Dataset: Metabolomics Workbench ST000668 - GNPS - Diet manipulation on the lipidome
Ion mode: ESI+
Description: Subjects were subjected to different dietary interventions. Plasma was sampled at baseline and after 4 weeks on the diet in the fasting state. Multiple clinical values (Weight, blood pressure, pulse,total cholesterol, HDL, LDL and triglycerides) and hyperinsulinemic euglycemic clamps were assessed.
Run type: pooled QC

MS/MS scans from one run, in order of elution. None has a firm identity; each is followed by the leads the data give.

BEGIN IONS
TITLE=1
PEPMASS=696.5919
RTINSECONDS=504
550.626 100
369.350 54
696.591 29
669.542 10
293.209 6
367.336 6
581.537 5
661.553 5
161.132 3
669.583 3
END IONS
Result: Composition C45H78NO4+; not identified further. Some main peaks are unassigned, so the spectrum may be mixed.

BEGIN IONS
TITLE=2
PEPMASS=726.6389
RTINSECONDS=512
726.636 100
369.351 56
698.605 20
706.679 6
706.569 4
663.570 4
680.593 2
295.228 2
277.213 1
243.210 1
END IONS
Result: Mass differences fit C2H4 to 698.605. Tentative composition C47H84NO4+.

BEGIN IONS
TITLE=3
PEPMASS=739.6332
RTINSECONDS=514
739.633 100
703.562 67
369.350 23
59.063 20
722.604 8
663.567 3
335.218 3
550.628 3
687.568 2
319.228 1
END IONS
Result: Mass differences fit NH3 to 722.604. Tentative composition C47H83N2O4+. Another ion of the same compound would help confirm this.

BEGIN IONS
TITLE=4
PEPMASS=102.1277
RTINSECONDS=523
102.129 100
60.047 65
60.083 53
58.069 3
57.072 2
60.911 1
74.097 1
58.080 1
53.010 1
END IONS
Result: Tentative composition C6H16N+.

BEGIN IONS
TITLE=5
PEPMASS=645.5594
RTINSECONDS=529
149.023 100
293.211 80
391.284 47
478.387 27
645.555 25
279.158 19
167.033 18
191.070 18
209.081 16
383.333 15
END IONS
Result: Tentative composition C45H73O2+. This scan alone may not settle the call. Some main peaks are unassigned, so the spectrum may be mixed.

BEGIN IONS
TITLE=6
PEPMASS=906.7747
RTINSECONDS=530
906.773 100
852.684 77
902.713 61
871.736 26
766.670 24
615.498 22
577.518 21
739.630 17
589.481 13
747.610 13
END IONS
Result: Mass differences fit H2O + NH3 to 871.736. Composition C55H104NO8+; not identified further. This scan alone may not settle the call.

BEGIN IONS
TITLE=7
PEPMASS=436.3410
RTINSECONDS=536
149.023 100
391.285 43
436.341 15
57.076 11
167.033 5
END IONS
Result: Mass differences fit C2H7N to 391.285. Likely formula C26H42O4 ([M+NH4]+, ion C26H46NO4+). Class: Benzene and substituted derivatives. This scan alone may not settle the call.
Ranked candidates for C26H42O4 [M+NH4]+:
Dinonyl phthalate, CCCCCCCCCOC(=O)c1ccccc1C(=O)OCCCCCCCCC: 0.10
Octyl decyl phthalate, CCCCCCCCCCOC(=O)c1ccccc1C(=O)OCCCCCCCC: 0.05
1-O-heptyl 2-O-undecyl benzene-1,2-dicarboxylate, CCCCCCCCCCCOC(=O)c1ccccc1C(=O)OCCCCCCC: 0.03
bis(2-ethylheptyl) benzene-1,2-dicarboxylate, CCCCCC(CC)COC(=O)c1ccccc1C(=O)OCC(CC)CCCCC: 0.03
something else: 0.79

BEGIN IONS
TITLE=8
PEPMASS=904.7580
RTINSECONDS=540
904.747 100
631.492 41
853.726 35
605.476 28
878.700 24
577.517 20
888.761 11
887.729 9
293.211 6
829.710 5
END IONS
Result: Mass differences fit NH3 to 887.729. Tentative composition C55H102NO8+.
